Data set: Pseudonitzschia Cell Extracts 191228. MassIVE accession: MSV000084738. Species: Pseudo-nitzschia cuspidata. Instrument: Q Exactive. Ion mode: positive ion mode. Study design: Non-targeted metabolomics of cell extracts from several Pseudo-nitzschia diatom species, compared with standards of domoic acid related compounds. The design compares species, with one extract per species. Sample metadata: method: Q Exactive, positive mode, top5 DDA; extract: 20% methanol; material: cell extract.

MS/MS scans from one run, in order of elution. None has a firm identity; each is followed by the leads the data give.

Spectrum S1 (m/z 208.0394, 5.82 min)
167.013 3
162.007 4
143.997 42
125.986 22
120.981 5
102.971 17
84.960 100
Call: Likely calcium adduct ion: CaC7H10N3O2+.

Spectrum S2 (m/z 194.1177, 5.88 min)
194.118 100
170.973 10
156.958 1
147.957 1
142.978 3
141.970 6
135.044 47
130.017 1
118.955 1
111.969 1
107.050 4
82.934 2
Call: Ion formula C11H16NO2+; adduct and structure open. This scan alone may not settle the call.
Assigned peaks: 194.118 C11H16NO2+ precursor | 135.044 C8H7O2+ | 107.050 C7H7O+

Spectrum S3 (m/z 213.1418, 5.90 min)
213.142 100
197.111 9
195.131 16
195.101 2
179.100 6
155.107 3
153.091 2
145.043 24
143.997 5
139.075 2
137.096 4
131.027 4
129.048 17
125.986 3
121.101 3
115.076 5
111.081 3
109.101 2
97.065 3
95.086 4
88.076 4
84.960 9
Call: Fragments with one fitting formula: 121.101 C9H13+, 109.101 C8H13+, 95.086 C7H11+.

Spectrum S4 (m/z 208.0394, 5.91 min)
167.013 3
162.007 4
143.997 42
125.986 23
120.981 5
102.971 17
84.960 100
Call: Likely calcium adduct ion: CaC7H10N3O2+.

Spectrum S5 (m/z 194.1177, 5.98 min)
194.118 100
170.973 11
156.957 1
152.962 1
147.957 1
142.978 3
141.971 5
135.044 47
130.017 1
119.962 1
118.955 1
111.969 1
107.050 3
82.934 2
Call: Ion formula probably C11H16NO2+. This spectrum alone may not be enough to confirm it.
Assigned peaks: 194.118 C11H16NO2+ precursor | 135.044 C8H7O2+ | 107.050 C7H7O+

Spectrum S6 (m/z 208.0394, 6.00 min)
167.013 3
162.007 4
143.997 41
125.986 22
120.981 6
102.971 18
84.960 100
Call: Likely calcium adduct ion: CaC7H10N3O2+.

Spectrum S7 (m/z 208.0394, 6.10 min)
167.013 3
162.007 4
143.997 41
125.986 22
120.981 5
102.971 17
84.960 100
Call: Likely calcium adduct ion: CaC7H10N3O2+.

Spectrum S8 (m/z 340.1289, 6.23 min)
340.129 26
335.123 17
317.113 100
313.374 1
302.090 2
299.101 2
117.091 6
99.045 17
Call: Fragments with one fitting formula: 117.091 C6H13O2+, 99.045 C5H7O2+.

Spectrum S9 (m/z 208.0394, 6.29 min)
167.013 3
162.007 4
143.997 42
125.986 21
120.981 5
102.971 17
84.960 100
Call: Likely calcium adduct ion: CaC7H10N3O2+.

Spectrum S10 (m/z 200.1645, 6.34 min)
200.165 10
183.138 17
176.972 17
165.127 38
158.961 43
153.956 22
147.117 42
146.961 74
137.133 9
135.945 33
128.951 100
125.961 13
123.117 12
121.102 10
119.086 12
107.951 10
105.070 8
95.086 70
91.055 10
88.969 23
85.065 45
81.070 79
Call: Ion formula C11H22NO2+; adduct and structure open.

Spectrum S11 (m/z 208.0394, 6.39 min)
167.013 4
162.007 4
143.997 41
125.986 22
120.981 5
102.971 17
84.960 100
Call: Likely calcium adduct ion: CaC7H10N3O2+.

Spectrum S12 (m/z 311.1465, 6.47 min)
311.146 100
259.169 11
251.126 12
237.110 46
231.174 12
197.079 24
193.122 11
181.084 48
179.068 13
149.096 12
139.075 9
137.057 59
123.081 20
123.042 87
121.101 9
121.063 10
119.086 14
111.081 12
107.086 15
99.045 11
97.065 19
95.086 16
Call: Ion formula probably C14H24NaO6+. This spectrum alone may not be enough to confirm it.
Assigned peaks: 311.146 C14H24NaO6+ precursor | 251.126 C12H20NaO4+ | 237.110 C11H18NaO4+ | 197.079 C8H14NaO4+ | 193.122 C12H17O2+ | 181.084 C8H14NaO3+ | 179.068 C8H12NaO3+ | 149.096 C10H13O+ | 139.075 C8H11O2+ | 137.057 C6H10NaO2+ | 123.081 C8H11O+ | 123.042 C5H8NaO2+ | 121.101 C9H13+ | 121.063 C6H10NaO+ | 119.086 C9H11+ | 111.081 C7H11O+ | 107.086 C8H11+ | 99.045 C5H7O2+ | 97.065 C6H9O+ | 95.086 C7H11+

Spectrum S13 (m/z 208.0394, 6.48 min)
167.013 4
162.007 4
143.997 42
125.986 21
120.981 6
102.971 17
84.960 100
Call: Likely calcium adduct ion: CaC7H10N3O2+.

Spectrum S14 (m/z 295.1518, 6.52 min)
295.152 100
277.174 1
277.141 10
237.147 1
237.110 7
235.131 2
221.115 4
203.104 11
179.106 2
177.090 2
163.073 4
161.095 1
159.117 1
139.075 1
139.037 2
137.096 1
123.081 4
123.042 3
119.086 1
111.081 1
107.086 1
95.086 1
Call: Ion formula probably C12H19N6O3+. This spectrum alone may not be enough to confirm it.
Assigned peaks: 295.152 C12H19N6O3+ precursor | 277.141 C12H17N6O2+ | 237.147 C10H17N6O+ | 237.110 C9H13N6O2+ | 235.131 C10H15N6O+ | 221.115 C9H13N6O+ | 203.104 C9H11N6+ | 177.090 C7H9N6+ | 163.073 C6H7N6+ | 161.095 C9H11N3+• | 139.075 C8H11O2+ | 123.081 C8H11O+ | 111.081 C7H11O+ | 107.086 C8H11+ | 95.086 C7H11+
Ranked candidates for C12H18N6O3 [M+H]+: Puromycin aminonucleoside, CN(C)c1ncnc2c1ncn2C1OC(CO)C(N)C1O (0.44) | CN(C)c1ncnc2c1ncn2C1OC(CO)C(O)C1N (0.03) | other (0.53)

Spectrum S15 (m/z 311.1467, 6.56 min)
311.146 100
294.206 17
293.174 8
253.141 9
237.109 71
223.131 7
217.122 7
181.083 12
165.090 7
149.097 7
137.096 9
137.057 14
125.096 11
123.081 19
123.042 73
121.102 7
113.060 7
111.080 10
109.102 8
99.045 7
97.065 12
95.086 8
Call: Ion formula probably C14H24NaO6+. This spectrum alone may not be enough to confirm it.
Assigned peaks: 311.146 C14H24NaO6+ precursor | 253.141 C12H22NaO4+ | 223.131 C11H20NaO3+ | 181.083 C8H14NaO3+ | 165.090 C8H14NaO2+ | 149.097 C10H13O+ | 137.096 C9H13O+ | 137.057 C6H10NaO2+ | 125.096 C8H13O+ | 123.081 C8H11O+ | 123.042 C5H8NaO2+ | 121.102 C9H13+ | 113.060 C6H9O2+ | 111.080 C7H11O+ | 109.102 C8H13+ | 99.045 C5H7O2+ | 97.065 C6H9O+ | 95.086 C7H11+
